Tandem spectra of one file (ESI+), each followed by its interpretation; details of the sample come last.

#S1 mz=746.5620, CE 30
[89.0596]=100 <C4H9O2+>
[133.0863]=88 <C6H13O3+>
[177.1114]=40 <C8H17O4+>
[457.4423]=28
[737.6561]=27
Interpretation: Ion C37H80NO13+, likely [M+NH4]+ of C37H76O13; structure open. (p = 0.72). Retention 1264 s.
Candidates for C37H76O13 [M+NH4]+, with the chance of each: 0.18 CCCCCCCCCCCCCOCCOCCOCCOCCOCCOCCOCCOCCOCCOCCOCCOCCO; 0.82 none of these

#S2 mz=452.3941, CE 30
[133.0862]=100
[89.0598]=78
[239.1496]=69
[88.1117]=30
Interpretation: Ion formula probably C24H54NO6+. Class: Organooxygen compounds. (p = 0.80). Retention 1264 s.

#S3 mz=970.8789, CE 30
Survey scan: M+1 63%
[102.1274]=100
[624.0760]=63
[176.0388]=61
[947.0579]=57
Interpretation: Ion formula probably C62H116NO6+. Some main peaks are unassigned, so the spectrum may be mixed. Retention 1264 s.

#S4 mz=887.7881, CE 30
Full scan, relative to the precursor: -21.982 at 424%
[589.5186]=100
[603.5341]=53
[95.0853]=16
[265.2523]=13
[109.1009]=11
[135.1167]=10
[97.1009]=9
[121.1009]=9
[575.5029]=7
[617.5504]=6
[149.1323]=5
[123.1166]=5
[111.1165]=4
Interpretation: Ion formula probably C56H104NO6+. Retention 1264 s.

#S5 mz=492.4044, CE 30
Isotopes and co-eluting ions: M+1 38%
[102.1275]=100 <C6H16N+>
[88.1122]=5 <C5H14N+>
Interpretation: Ion formula probably C30H54NO4+. (p = 0.65). Retention 1264 s.

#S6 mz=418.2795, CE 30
[88.1120]=100 <C5H14N+>
[102.1277]=67 <C6H16N+>
[418.2789]=33 <C21H40NO7+ (precursor)>
[343.7906]=31
[112.0888]=30
Interpretation: Ion formula probably C21H40NO7+. This ion alone may not settle the call. (p = 0.78). Retention 1264 s.

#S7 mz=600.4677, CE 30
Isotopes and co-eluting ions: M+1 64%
[133.0857]=100 <C6H13O3+>
[89.0593]=96 <C4H9O2+>
[415.2595]=21
[177.1118]=20 <C8H17O4+>
[172.0647]=16
[147.0841]=13
Interpretation: [M+NH4]+ of C30H62O10; probably Polidocanol, CCCCCCCCCCCCOCCOCCOCCOCCOCCOCCOCCOCCOCCO or a near isomer. Class: Organooxygen compounds. (p = 0.84). Retention 1264 s.
Candidates for C30H62O10 [M+NH4]+, with the chance of each: 0.84 Polidocanol, CCCCCCCCCCCCOCCOCCOCCOCCOCCOCCOCCOCCOCCO; 0.16 none of these

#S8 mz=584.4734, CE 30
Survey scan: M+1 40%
[89.0595]=100 <C4H9O2+>
[133.0854]=94 <C6H13O3+>
[177.1112]=21 <C8H17O4+>
[130.0544]=20
[229.7776]=19
Interpretation: Ion C30H66NO9+, likely [M+NH4]+ of C30H62O9; structure open. (p = 0.72). Retention 1265 s.
Candidates for C30H62O9 [M+NH4]+, with the chance of each: 0.32 CCCCCCCCCCCCCCOCCOCCOCCOCCOCCOCCOCCOCCO; 0.06 CCCCCCCCOCCOCCOCCOCCOCCOCCOCCOCCOCCCCCC; 0.04 CCCCCCCOCCOCCOCCOCCOCCOCCOCCOCCOCCCCCCC; 0.58 none of these

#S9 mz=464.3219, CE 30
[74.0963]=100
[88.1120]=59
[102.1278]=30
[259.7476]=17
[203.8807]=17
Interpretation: By mass alone: 102.1278 C6H16N+, 88.1120 C5H14N+, 74.0963 C4H12N+. Candidate ion formulas, none certain: C23H46NO8+ 0.67. The spectrum may be mixed. Retention 1265 s.

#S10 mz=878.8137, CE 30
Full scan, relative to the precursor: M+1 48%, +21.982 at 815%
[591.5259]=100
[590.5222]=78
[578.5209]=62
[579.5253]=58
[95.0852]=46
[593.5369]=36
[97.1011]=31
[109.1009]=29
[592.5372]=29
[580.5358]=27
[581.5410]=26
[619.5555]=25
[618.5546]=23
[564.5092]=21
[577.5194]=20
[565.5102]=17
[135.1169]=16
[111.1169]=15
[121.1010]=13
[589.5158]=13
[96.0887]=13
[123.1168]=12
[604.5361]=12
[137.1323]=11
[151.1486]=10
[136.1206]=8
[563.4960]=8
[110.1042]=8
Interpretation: Ion formula probably C55H108NO6+. This scan alone may not settle the call. Retention 1266 s.

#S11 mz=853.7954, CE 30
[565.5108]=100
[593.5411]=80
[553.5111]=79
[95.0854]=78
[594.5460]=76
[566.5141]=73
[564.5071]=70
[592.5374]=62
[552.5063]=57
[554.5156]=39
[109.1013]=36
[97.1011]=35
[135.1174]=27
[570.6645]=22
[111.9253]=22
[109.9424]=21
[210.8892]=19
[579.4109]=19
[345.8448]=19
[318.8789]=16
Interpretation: Ion formula probably C52H105N2O6+. This ion alone may not settle the call. Retention 1266 s.

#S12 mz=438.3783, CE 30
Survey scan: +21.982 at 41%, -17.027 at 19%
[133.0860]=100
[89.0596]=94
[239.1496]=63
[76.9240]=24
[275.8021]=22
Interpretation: Ion formula probably C23H52NO6+. (p = 0.78). Retention 1266 s.
Candidates for C23H48O6 [M+NH4]+, with the chance of each: 0.18 2-[2-[2-[2-(2-tridecoxyethoxy)ethoxy]ethoxy]ethoxy]ethanol, CCCCCCCCCCCCCOCCOCCOCCOCCOCCO; 0.82 none of these

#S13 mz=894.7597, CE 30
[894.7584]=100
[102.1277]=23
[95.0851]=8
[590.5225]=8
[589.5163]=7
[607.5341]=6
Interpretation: Ion formula probably C56H102NaO6+. What was isolated is the M+1 isotope of that ion. The spectrum may be mixed. Retention 1266 s.

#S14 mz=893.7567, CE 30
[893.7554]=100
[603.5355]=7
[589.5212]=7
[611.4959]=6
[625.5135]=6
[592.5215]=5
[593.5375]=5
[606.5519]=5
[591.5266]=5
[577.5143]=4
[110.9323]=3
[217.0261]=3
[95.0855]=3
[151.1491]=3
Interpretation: Ion formula probably C56H102NaO6+. The spectrum may be mixed. Retention 1266 s.

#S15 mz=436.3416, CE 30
[149.0234]=100 <C8H5O3+>
[88.1119]=46
[102.1277]=42
[58.0876]=35
Interpretation: Ion formula probably C26H46NO4+. Class: Benzene and substituted derivatives. (p = 0.72). Retention 1266 s.

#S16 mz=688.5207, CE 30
[89.0594]=100 <C4H9O2+>
[133.0862]=77 <C6H13O3+>
[584.3080]=22
[181.8802]=20
[86.1090]=20
[195.1649]=18
Interpretation: Ion formula probably C34H74NO12+. (p = 0.69). Retention 1266 s.
Candidates for C34H70O12 [M+NH4]+, with the chance of each: 0.16 CCCCCCCCCCCCOCCOCCOCCOCCOCCOCCOCCOCCOCCOCCOCCO; 0.84 none of these

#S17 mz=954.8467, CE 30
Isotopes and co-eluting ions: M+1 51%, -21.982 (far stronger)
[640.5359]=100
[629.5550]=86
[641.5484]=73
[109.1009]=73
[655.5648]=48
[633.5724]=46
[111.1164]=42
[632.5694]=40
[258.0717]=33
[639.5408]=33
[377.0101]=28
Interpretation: Ion formula C61H112NO6+; adduct and structure open. Retention 1267 s.

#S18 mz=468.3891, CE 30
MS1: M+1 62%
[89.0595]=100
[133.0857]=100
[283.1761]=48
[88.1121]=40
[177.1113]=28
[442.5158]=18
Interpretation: By mass alone: 133.0857 C6H13O3+, 89.0595 C4H9O2+, 88.1121 C5H14N+. Possible markers: 133.0857 (polyethylene glycol unit), 89.0595 (polyethylene glycol unit). Retention 1268 s.

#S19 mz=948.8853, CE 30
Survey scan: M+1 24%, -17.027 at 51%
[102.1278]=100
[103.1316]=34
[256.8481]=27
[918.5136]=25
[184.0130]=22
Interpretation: Ion formula probably C60H116NO6+. What was isolated is the M+2 isotope of that ion. Retention 1268 s.

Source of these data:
Source: Caenorhabditis elegans
Mass spectrometer: Thermo Orbitrap ID-X Tribrid
Study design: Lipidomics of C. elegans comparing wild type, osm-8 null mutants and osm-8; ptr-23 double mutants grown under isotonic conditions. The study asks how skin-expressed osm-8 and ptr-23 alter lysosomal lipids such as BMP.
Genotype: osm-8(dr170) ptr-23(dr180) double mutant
Material: whole worms (day 1 adults)
Method: positive mode lipidomics, C18
Medium: NGM plates with OP50, 51 mM NaCl
Time: day 1 adult
Study: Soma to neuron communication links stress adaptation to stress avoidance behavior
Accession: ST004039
